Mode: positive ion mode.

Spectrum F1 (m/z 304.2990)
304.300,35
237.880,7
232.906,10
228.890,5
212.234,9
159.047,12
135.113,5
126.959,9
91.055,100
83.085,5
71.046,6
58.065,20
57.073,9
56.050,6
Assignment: The ion is C21H38N+. Class: Benzene and substituted derivatives. This scan alone may not settle the call. Confidence 0.90. RT 15.2 min.
Fragment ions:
  56.050 C3H6N+
  58.065 C3H8N+
  83.085 C6H11+
  91.055 C7H7+
  304.300 C21H38N+ (precursor)

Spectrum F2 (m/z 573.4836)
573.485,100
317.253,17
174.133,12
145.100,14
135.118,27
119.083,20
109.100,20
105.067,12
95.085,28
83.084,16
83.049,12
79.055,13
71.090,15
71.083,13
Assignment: Best ion formula, uncertain: C37H65O4+. RT 25.5 min.

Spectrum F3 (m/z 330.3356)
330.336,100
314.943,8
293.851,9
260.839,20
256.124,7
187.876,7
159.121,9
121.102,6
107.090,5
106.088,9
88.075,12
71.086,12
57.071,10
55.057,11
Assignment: The ion is C20H44NO2+. This scan alone may not settle the call. RT 15.8 min.

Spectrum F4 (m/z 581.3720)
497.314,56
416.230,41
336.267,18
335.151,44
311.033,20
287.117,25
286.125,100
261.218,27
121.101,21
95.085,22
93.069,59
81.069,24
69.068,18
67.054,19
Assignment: Fragments with one fitting formula: 121.101 C9H13+, 95.085 C7H11+, 93.069 C7H9+, 67.054 C5H7+. RT 24.1 min.

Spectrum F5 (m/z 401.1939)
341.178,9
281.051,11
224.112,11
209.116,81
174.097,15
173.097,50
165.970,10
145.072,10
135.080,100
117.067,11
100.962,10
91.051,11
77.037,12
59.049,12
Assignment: C23H29O6+; most likely C23H28O6 as [M+H]+. No structure assigned. This scan alone may not settle the call. Confidence 0.77. RT 12.6 min.
Fragment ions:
  59.049 C3H7O+
  77.037 C6H5+
  135.080 C9H11O+
  173.097 C12H13O+
  209.116 C12H17O3+ loss of C11H12O3

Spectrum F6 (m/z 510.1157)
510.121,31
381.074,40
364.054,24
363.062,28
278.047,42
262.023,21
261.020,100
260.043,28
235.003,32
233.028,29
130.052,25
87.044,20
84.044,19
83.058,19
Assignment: Losses from the precursor: C5H7NO3 to 381.074. Fragments with one fitting formula: 87.044 C4H7O2+. RT 6.0 min.

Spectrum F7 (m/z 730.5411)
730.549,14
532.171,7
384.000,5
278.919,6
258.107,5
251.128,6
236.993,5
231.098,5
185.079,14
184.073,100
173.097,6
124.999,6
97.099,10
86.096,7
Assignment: C40H77NO8P+; most likely C40H76NO8P as [M+H]+. No structure assigned. Confidence 0.76. RT 19.8 min.
Fragment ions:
  86.096 C5H12N+
  124.999 C2H6O4P+
  173.097 C12H13O+
  184.073 C5H15NO4P+
  231.098 C7H20O6P+
  236.993 C10H6O5P+
  251.128 C14H19O4+

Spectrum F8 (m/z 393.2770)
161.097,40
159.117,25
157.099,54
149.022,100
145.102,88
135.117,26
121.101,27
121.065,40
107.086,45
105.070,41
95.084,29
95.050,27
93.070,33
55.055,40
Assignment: Best ion formula, uncertain: C27H37O2+. This scan alone may not settle the call. Confidence 0.88. RT 22.7 min.
Candidates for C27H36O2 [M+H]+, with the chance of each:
  3-hydroxy-10'-apo-alpha-carotenal, CC(C=CC=O)=CC=CC=C(C)C=CC=C(C)C=CC1C(C)=CC(O)CC1(C)C, p=0.30
  other, p=0.70
Fragment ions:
  55.055 C4H7+
  93.070 C7H9+
  95.084 C7H11+
  105.070 C8H9+
  107.086 C8H11+
  121.065 C8H9O+
  121.101 C9H13+
  135.117 C10H15+
  145.102 C11H13+
  159.117 C12H15+
  161.097 C11H13O+

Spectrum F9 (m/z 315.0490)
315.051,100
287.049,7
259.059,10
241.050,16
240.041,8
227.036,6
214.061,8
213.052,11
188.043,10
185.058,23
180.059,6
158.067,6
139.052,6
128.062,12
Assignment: C16H11O7+; most likely C16H10O7 as [M+H]+. No structure assigned. RT 7.8 min.

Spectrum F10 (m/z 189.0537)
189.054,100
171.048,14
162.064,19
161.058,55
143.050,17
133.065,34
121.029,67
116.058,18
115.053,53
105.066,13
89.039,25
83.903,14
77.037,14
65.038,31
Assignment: Tentatively Plumbagin, CC1=CC(=O)c2c(O)cccc2C1=O or a related isomer (C11H8O3, [M+H]+). This scan alone may not settle the call. Confidence 0.50. RT 13.6 min.
Candidates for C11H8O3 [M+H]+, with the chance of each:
  Plumbagin, CC1=CC(=O)c2c(O)cccc2C1=O, p=0.30
  Isoplumbagin, CC1=CC(=O)c2cccc(O)c2C1=O, p=0.06
  other, p=0.64
Fragment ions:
  65.038 C5H5+ loss of C6H4O3
  89.039 C7H5+ loss of C4H4O3
  115.053 C9H7+ loss of C2H2O3
  121.029 C7H5O2+ loss of C4H4O
  133.065 C9H9O+ loss of C2O2
  161.058 C10H9O2+ loss of CO
  189.054 C11H9O3+ (precursor)

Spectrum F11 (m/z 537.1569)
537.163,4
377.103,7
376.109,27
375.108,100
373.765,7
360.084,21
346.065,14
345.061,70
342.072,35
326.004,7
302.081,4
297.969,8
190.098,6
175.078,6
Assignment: The ion is C25H29O13+. This scan alone may not settle the call. Confidence 0.94. RT 9.9 min.
Candidates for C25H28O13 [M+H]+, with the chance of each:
  Galactobuxin, COc1cc(-c2oc3cc(OC)c(OC)c(O)c3c(=O)c2OC)ccc1OC1OC(CO)C(O)C(O)C1O, p=0.27
  5,4'-Dihidroxy-7,8,2',3'-tetramethoxy flavone 5-glucoside, COc1cc(OC2OC(CO)C(O)C(O)C2O)c2c(=O)cc(-c3ccc(O)c(OC)c3OC)oc2c1OC, p=0.10
  COc1ccc(OC)c(-c2oc3cc(OC)c(OC)c(O)c3c(=O)c2OC2OC(CO)C(O)C(O)C2O)c1, p=0.04
  other, p=0.59
Fragment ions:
  342.072 C18H14O7+•
  345.061 C17H13O8+ loss of C8H16O5
  360.084 C18H16O8+•
  375.108 C19H19O8+ loss of C6H10O5
  377.103 C22H17O6+ loss of C3H12O7
  537.163 C25H29O13+ (precursor)

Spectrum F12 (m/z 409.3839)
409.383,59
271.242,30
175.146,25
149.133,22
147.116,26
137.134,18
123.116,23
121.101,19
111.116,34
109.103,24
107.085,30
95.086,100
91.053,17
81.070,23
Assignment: Best ion formula, uncertain: C30H49+. Confidence 0.68. RT 23.3 min.
Fragment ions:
  81.070 C6H9+
  91.053 C7H7+
  95.086 C7H11+
  107.085 C8H11+
  111.116 C8H15+
  121.101 C9H13+
  123.116 C9H15+
  147.116 C11H15+
  149.133 C11H17+
  271.242 C20H31+ loss of C10H18
  409.383 C30H49+ (precursor)

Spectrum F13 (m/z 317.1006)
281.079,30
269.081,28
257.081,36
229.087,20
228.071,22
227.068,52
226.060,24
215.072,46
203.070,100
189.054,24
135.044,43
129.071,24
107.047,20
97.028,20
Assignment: C17H17O6+; most likely C17H16O6 as [M+H]+. No structure assigned. Confidence 0.88. RT 6.3 min.
Fragment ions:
  97.028 C5H5O2+
  129.071 C10H9+ loss of C7H8O6
  135.044 C8H7O2+ loss of C9H10O4
  189.054 C11H9O3+ loss of C6H8O3
  203.070 C12H11O3+ loss of C5H6O3
  226.060 C14H10O3+•
  227.068 C14H11O3+ loss of C3H6O3
  229.087 C14H13O3+ loss of C3H4O3
  257.081 C15H13O4+ loss of C2H4O2
  269.081 C16H13O4+ loss of CH4O2
  281.079 C17H13O4+ loss of 2 H2O

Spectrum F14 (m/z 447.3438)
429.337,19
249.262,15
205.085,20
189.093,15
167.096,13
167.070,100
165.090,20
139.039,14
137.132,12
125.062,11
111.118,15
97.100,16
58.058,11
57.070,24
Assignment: The ion is C28H47O4+. This scan alone may not settle the call. Confidence 0.95. RT 25.5 min.
Fragment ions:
  57.070 C4H9+
  97.100 C7H13+
  137.132 C10H17+
  139.039 C7H7O3+
  165.090 C10H13O2+
  167.070 C9H11O3+
  205.085 C12H13O3+
  429.337 C28H45O3+ loss of H2O

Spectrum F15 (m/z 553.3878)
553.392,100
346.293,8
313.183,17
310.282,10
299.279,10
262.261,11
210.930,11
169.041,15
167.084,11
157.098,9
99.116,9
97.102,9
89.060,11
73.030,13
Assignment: The ion is C30H58NaO5S+. This ion alone may not settle the call. RT 25.4 min.

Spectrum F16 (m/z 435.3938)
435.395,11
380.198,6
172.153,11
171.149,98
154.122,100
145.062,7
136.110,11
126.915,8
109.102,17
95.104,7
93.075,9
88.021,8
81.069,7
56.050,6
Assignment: Best ion formula, uncertain: C27H51N2O2+. Confidence 0.57. RT 23.1 min.
Fragment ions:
  56.050 C3H6N+
  81.069 C6H9+
  154.122 C9H16NO+
  171.149 C9H19N2O+
  435.395 C27H51N2O2+ (precursor)

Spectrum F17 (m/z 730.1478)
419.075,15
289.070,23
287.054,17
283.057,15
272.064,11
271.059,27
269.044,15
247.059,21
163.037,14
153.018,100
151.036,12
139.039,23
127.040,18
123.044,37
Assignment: Best ion formula, uncertain: C37H29O16+. The selected precursor is its M+1 isotope peak. Confidence 0.77. RT 6.9 min.

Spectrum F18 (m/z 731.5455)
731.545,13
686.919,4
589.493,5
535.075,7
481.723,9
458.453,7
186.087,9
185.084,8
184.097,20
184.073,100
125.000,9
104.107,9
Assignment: Likely the lipid SM 38:6;O2 (C43H77N2O6P, [M+H-H2O]+). Confidence 0.82. RT 20.7 min.
Fragment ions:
  104.107 C5H14NO+
  125.000 C2H6O4P+
  184.073 C5H15NO4P+
  731.545 C43H76N2O5P+ (precursor)

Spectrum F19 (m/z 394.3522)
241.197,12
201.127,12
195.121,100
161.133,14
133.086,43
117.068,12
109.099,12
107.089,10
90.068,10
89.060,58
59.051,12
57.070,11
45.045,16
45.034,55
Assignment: C21H48NO5+; most likely C21H44O5 as [M+NH4]+. No structure assigned. This scan alone may not settle the call. Confidence 0.91. RT 23.3 min.
Candidates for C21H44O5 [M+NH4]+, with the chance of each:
  2-[2-[2-(2-tridecoxyethoxy)ethoxy]ethoxy]ethanol, CCCCCCCCCCCCCOCCOCCOCCOCCO, p=0.12
  2-[2-[2-(2-tridecan-7-yloxyethoxy)ethoxy]ethoxy]ethanol, CCCCCCC(CCCCCC)OCCOCCOCCOCCO, p=0.06
  CCCCCCCCCCCC(C)OCCOCCOCCOCCO (in silico), p=0.04
  other, p=0.78
Fragment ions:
  45.034 C2H5O+
  57.070 C4H9+
  161.133 C12H17+
  195.121 C8H19O5+ loss of C13H29N

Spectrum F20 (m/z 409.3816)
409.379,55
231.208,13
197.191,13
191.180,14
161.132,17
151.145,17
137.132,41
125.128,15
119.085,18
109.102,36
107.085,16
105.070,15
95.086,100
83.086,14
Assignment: Best ion formula, uncertain: C30H49+. Confidence 0.86. RT 22.9 min.
Fragment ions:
  83.086 C6H11+
  95.086 C7H11+
  105.070 C8H9+
  107.085 C8H11+
  109.102 C8H13+
  119.085 C9H11+
  137.132 C10H17+
  161.132 C12H17+
  191.180 C14H23+
  409.379 C30H49+ (precursor)

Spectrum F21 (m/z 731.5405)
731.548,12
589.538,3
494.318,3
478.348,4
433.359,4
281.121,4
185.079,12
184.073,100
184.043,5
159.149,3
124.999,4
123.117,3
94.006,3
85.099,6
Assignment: Likely the lipid PC 32:2 (C40H76NO8P, [M+H]+). The selected precursor is its M+1 isotope peak. Confidence 0.82. RT 24.7 min.

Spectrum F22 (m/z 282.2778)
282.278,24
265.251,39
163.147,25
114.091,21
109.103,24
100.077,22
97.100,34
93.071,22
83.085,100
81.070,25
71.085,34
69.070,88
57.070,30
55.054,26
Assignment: A weak lead: FA 18:1 amide, C18H35NO, [M+H]+. Confidence 0.56. RT 24.3 min.
Fragment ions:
  55.054 C4H7+
  57.070 C4H9+
  69.070 C5H9+
  71.085 C5H11+
  81.070 C6H9+
  83.085 C6H11+ loss of C12H25NO
  97.100 C7H13+ loss of C11H23NO
  114.091 C6H12NO+ loss of C12H24
  265.251 C18H33O+ loss of NH3
  282.278 C18H36NO+ (precursor)

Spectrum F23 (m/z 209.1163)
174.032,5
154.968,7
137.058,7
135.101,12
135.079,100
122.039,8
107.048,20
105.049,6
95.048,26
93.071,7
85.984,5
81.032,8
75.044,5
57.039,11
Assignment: C12H17O3+; most likely C12H16O3 as [M+H]+. No structure assigned. This scan alone may not settle the call. Confidence 0.91. RT 10.5 min.
Fragment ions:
  75.044 C3H7O2+ loss of C9H10O
  95.048 C6H7O+ loss of C6H10O2
  107.048 C7H7O+ loss of C5H10O2
  135.079 C9H11O+ loss of C3H6O2

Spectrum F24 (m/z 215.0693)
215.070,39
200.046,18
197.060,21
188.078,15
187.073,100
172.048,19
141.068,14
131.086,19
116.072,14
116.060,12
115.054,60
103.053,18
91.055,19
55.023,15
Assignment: C13H11O3+; most likely C13H10O3 as [M+H]+. No structure assigned. RT 7.3 min.

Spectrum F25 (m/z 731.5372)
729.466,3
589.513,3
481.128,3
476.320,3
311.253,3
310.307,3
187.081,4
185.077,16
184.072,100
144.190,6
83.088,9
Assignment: C40H77NO8P+; most likely C40H76NO8P as [M+H]+. No structure assigned. The selected precursor is its M+1 isotope peak. Confidence 0.86. RT 22.1 min.

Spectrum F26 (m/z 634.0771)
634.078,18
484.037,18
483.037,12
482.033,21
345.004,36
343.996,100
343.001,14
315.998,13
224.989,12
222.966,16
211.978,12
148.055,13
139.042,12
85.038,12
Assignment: Unknown. RT 5.6 min.

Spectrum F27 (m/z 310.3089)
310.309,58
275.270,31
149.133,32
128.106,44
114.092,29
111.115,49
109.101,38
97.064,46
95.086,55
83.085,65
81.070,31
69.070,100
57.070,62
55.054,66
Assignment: C20H40NO+; most likely C20H39NO as [M+H]+. No structure assigned. Confidence 0.73. RT 26.2 min.
Fragment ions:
  55.054 C4H7+
  57.070 C4H9+
  69.070 C5H9+
  81.070 C6H9+
  83.085 C6H11+
  95.086 C7H11+
  97.064 C6H9O+
  109.101 C8H13+
  114.092 C6H12NO+ loss of C14H28
  128.106 C7H14NO+ loss of C13H26
  310.309 C20H40NO+ (precursor)

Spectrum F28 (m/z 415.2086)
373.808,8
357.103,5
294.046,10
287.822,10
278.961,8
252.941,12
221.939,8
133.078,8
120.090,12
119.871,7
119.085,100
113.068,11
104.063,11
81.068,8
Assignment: Best ion formula, uncertain: C22H32NaO6+. Confidence 0.61. RT 17.0 min.
Fragment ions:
  104.063 C8H8+•
  119.085 C9H11+

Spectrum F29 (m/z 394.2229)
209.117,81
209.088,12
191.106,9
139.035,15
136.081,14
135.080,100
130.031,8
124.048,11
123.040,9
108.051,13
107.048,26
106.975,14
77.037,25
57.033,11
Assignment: Likely Bisphenol A bis(2,3-dihydroxypropyl) ether, CC(C)(c1ccc(OCC(O)CO)cc1)c1ccc(OCC(O)CO)cc1 (C21H28O6, [M+NH4]+). This scan alone may not settle the call. Confidence 0.76. RT 10.6 min.
Candidates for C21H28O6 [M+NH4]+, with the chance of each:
  Bisphenol A bis(2,3-dihydroxypropyl) ether, CC(C)(c1ccc(OCC(O)CO)cc1)c1ccc(OCC(O)CO)cc1, p=0.76
  other, p=0.24
Fragment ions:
  57.033 C3H5O+
  77.037 C6H5+ phenyl
  107.048 C7H7O+
  135.080 C9H11O+
  191.106 C12H15O2+
  209.117 C12H17O3+ loss of C9H15NO3

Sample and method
Sample origin: Nepenthes x ventrata
MS platform: Bruker Daltonics maXis series
Method: concentrated injection, positive mode
Material: pitcher tissue
Extract: polar (methanol buffer)
Treatment: untreated (no prey)
Time: 72 h
Study: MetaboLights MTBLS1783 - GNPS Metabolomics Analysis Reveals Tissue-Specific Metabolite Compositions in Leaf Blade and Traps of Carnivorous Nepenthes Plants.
